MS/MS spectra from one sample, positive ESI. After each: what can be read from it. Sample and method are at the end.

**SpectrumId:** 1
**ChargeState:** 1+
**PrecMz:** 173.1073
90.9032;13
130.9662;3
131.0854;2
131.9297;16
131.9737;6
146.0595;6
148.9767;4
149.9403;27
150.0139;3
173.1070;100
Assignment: Likely inorganic or metal-containing ion. This scan alone may not settle the call. RT = 5.6 min

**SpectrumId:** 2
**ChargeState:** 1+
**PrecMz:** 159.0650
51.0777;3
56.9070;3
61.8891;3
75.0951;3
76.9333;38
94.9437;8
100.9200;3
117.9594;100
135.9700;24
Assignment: Likely inorganic or metal-containing ion. RT = 5.7 min

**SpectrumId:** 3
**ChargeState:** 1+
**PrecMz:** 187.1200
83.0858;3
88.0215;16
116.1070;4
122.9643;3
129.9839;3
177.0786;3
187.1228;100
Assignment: By mass alone: 116.1070 C6H14NO+, 83.0858 C6H11+. RT = 5.7 min

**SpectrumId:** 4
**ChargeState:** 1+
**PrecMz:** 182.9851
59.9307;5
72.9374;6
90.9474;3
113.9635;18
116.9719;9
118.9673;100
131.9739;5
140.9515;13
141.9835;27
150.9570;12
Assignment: Likely inorganic or metal-containing ion. RT = 5.7 min

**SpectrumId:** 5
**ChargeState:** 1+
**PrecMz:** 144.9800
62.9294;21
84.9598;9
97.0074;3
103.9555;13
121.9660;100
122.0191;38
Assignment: Likely inorganic or metal-containing ion. RT = 5.8 min

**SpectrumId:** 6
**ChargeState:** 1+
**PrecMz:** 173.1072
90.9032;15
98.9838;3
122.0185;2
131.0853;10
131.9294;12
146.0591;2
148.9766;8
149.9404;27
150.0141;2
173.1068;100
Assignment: Likely inorganic or metal-containing ion. This scan alone may not settle the call. RT = 5.8 min

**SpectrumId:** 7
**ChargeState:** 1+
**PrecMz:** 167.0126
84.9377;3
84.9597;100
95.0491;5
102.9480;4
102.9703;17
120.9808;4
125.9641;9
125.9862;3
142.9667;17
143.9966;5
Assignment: Likely inorganic or metal-containing ion. RT = 5.9 min

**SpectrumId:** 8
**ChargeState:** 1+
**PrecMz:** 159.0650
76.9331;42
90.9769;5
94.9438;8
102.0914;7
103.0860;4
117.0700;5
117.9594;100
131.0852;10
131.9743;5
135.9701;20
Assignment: Likely inorganic or metal-containing ion. RT = 5.9 min

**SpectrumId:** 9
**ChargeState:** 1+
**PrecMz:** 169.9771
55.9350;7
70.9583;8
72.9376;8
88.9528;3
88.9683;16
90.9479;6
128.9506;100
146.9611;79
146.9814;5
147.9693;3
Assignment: Likely inorganic or metal-containing ion. RT = 6.0 min

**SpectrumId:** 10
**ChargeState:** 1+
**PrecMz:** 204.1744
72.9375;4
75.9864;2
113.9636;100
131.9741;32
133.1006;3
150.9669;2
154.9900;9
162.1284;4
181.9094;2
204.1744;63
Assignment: Ion formula C14H22N+; adduct and structure open. This ion alone may not settle the call. Much of the strong signal is not assigned to this ion. RT = 6.0 min

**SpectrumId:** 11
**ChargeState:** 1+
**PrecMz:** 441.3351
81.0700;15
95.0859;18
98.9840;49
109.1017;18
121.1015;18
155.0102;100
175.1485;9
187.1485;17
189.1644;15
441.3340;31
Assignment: Tentative composition C29H45O3+. This scan alone may not settle the call. Much of the strong signal is not assigned to this ion. RT = 6.0 min

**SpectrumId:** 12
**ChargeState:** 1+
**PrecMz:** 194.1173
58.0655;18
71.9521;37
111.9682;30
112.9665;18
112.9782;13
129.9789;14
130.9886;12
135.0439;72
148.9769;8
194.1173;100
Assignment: Ion C11H16NO2+, likely [M]+ of C11H16NO2; structure open. RT = 6.0 min

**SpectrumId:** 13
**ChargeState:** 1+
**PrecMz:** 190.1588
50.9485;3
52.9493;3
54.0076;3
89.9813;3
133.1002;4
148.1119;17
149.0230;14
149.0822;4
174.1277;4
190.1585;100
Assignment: Ion formula C13H20N+; adduct and structure open. RT = 6.0 min

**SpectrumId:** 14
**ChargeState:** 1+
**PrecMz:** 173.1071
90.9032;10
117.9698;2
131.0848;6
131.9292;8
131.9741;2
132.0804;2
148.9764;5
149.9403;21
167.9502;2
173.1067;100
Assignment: Likely inorganic or metal-containing ion. This scan alone may not settle the call. RT = 6.0 min

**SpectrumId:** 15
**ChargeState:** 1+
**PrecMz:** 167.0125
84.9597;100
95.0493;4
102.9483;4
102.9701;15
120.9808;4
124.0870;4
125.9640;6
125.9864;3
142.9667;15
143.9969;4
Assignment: Likely inorganic or metal-containing ion. RT = 6.0 min

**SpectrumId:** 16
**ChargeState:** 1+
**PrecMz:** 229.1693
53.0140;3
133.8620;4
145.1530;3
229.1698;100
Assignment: Tentative composition C15H21N2+. This scan alone may not settle the call. RT = 6.1 min

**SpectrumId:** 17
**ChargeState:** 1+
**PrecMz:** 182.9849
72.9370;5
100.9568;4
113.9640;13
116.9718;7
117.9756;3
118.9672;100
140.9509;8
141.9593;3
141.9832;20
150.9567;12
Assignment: Likely inorganic or metal-containing ion. RT = 6.1 min

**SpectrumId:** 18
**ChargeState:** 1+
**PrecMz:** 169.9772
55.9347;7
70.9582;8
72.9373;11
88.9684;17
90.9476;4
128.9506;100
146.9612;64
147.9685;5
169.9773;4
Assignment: Likely inorganic or metal-containing ion. RT = 6.2 min

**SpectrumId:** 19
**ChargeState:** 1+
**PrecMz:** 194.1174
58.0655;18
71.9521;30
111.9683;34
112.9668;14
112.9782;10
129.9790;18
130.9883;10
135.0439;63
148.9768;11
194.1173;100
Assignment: Ion C11H16NO2+, likely [M]+ of C11H16NO2; structure open. RT = 6.2 min

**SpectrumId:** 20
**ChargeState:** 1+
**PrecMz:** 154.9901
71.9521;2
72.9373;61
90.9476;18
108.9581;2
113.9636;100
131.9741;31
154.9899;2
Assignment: Likely inorganic or metal-containing ion. RT = 6.2 min

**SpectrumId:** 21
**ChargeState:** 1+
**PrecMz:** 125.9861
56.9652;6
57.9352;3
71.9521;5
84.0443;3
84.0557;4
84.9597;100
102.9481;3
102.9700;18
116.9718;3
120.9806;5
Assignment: Reads as calcium adduct ion (CaC3H4NO2+). RT = 6.2 min

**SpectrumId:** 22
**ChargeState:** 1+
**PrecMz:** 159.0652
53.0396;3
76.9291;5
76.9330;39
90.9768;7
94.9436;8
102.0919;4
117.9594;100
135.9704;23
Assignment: Likely inorganic or metal-containing ion. RT = 6.2 min

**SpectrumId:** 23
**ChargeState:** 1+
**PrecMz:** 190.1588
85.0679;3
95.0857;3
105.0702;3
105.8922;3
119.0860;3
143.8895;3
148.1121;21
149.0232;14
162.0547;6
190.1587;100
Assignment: Ion formula C13H20N+; adduct and structure open. This scan alone may not settle the call. RT = 6.2 min

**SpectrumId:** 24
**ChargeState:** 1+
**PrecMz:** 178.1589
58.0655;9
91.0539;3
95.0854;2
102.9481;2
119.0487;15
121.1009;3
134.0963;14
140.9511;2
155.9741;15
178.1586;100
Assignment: Tentative composition C12H20N+. RT = 6.3 min

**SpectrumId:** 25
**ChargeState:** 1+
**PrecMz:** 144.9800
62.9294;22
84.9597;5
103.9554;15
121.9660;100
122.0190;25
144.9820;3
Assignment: Likely inorganic or metal-containing ion. RT = 6.3 min

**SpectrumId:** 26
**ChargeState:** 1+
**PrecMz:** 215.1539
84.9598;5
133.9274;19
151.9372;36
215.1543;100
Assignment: Likely inorganic or metal-containing ion. This scan alone may not settle the call. RT = 6.3 min

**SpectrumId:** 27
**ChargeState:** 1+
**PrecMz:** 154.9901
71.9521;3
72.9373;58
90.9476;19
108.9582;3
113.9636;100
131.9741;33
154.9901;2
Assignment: Likely inorganic or metal-containing ion. RT = 6.4 min

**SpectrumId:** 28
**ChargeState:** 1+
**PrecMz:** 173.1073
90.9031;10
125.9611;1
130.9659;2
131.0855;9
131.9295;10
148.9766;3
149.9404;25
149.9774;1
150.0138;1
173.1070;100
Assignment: Likely inorganic or metal-containing ion. This scan alone may not settle the call. RT = 6.4 min

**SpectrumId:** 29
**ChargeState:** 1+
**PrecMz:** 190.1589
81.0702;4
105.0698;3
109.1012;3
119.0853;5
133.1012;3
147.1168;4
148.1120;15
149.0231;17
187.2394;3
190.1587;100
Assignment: Ion formula C13H20N+; adduct and structure open. RT = 6.4 min.
Fragment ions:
  m/z 190.1587 precursor
  m/z 148.1120 C10H14N+
  m/z 147.1168 C11H15+
  m/z 133.1012 C10H13+
  m/z 119.0853 C9H11+
  m/z 109.1012 C8H13+
  m/z 105.0698 C8H9+
  m/z 81.0702 C6H9+
Chance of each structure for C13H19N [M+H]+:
  C=C1CCC(C)C(C)(C)C1C=CC#N 0.06
  CC1(C)CCC=C2CC(C#N)CCC21 0.04
  N-(1-phenylpropan-2-yl)but-3-en-1-amine, C=CCCNC(C)Cc1ccccc1 0.04
  something else 0.86

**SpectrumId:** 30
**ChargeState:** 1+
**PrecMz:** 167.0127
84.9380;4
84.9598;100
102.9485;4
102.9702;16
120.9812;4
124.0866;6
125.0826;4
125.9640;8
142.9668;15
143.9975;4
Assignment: Likely inorganic or metal-containing ion. RT = 6.4 min

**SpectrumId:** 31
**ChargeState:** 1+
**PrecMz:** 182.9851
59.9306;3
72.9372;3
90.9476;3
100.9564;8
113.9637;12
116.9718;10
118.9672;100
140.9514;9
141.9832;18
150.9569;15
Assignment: Likely inorganic or metal-containing ion. RT = 6.4 min

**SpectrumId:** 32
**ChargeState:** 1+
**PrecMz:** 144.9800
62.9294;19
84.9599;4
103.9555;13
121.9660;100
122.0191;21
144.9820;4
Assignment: Likely inorganic or metal-containing ion. RT = 6.5 min

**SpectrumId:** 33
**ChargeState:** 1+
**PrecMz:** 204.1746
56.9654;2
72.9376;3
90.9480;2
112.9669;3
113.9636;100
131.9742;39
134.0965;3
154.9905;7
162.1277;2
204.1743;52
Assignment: Tentative composition C14H22N+. This ion alone may not settle the call. Much of the strong signal is not assigned to this ion. RT = 6.5 min

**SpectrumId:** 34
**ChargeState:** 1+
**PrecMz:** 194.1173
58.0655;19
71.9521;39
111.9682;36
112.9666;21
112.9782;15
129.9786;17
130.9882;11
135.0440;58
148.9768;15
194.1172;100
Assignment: Ion C11H16NO2+, likely [M]+ of C11H16NO2; structure open. RT = 6.5 min

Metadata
Species: Rattus
Acquired on: Q Exactive
Preparation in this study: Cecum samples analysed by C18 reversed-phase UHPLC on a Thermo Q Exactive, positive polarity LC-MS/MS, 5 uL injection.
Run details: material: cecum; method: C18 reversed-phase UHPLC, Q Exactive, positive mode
Title: SEED - Rat Cecum
